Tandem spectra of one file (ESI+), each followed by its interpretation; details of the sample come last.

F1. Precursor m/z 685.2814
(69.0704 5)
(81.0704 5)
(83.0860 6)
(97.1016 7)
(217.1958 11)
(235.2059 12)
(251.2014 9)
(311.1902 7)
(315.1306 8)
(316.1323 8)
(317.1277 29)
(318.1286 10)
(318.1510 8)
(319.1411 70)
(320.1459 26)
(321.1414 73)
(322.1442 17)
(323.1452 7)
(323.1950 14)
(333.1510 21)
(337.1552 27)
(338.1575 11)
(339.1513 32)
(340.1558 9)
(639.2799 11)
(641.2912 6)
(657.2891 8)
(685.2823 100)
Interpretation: Precursor loses CO to 657.2891. Low-mass fragments fit 97.1016 C7H13+, 83.0860 C6H11+, 69.0704 C5H9+. No confident formula. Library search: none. Observed at 1612 s.

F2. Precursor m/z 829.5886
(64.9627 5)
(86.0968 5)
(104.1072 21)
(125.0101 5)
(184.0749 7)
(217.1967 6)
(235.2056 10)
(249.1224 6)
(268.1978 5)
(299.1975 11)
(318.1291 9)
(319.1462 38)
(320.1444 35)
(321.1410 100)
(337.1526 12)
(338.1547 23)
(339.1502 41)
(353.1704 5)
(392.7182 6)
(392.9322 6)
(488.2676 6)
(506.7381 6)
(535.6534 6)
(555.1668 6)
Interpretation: Low-mass fragments fit 104.1072 C5H14NO+, 86.0968 C5H12N+. No confident formula. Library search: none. Observed at 1625 s.

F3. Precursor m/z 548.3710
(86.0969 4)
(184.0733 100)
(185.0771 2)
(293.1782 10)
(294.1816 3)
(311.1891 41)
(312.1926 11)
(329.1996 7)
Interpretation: Likely the lipid LPC 20:2 (C28H54NO7P, [M+H]+). Observed at 1629 s.

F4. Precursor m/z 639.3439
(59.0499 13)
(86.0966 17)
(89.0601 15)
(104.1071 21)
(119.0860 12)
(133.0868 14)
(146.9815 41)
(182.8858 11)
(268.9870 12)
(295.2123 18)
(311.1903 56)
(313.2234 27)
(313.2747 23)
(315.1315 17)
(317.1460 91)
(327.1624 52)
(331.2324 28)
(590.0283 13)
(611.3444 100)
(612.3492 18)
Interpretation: Low-mass fragments fit 104.1071 C5H14NO+, 89.0601 C4H9O2+, 86.0966 C5H12N+. No confident formula. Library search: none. Observed at 1632 s.

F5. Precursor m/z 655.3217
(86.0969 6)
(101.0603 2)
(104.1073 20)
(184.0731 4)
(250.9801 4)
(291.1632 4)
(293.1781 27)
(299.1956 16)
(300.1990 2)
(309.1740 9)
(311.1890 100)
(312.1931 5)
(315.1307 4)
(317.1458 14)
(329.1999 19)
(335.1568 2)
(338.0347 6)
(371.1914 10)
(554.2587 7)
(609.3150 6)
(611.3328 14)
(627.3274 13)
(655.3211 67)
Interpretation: Precursor loses CO to 627.3274, CO2 to 611.3328. Low-mass fragments fit 104.1073 C5H14NO+, 86.0969 C5H12N+. No confident formula. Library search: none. Observed at 1632 s.

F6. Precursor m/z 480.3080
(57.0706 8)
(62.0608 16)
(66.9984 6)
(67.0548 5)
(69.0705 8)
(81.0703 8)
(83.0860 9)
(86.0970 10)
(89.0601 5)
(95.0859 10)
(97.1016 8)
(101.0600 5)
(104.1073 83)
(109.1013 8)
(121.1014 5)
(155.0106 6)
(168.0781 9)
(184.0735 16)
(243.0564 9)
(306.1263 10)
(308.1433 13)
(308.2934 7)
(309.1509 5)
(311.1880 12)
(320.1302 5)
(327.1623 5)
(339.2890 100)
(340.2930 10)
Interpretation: Precursor loses C2H8NO4P to 339.2890. Ion formula C23H47NO7P+; adduct and structure open. Observed at 1638 s.

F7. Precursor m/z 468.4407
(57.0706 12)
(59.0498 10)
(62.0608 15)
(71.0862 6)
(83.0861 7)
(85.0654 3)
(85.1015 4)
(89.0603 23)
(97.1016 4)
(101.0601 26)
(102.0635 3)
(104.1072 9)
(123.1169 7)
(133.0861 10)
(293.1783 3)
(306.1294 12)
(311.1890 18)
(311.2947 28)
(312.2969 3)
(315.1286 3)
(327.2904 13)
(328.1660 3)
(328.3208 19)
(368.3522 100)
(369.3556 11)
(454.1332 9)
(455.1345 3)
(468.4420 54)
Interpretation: Tentatively CCCCCCCCCCCCCCCCCC(=O)OCCN1C(C)(C)CC(O)CC1(C)C or a related isomer (C29H57NO3, [M+H]+). Observed at 1652 s.
Chance of each structure for C29H57NO3 [M+H]+: CCCCCCCCCCCCCCCCCC(=O)OCCN1C(C)(C)CC(O)CC1(C)C, p=69%; not listed, p=31%

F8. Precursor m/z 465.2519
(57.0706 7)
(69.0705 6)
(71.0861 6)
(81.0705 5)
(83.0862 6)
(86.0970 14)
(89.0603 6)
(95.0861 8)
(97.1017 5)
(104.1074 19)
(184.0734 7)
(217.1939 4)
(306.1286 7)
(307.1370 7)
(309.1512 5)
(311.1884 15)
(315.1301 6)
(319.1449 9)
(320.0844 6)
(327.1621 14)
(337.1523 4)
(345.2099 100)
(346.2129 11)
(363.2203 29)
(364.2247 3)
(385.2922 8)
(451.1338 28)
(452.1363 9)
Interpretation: Low-mass fragments fit 104.1074 C5H14NO+, 95.0861 C7H11+, 86.0970 C5H12N+. No confident formula. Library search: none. Observed at 1662 s.

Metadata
Organism or sample type: Bathymodiolus puteoserpentis
Instrument: Q Exactive
Preparation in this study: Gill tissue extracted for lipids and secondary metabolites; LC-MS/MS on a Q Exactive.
Sample: material: gill tissue
Dataset: Bathymodiolus comp
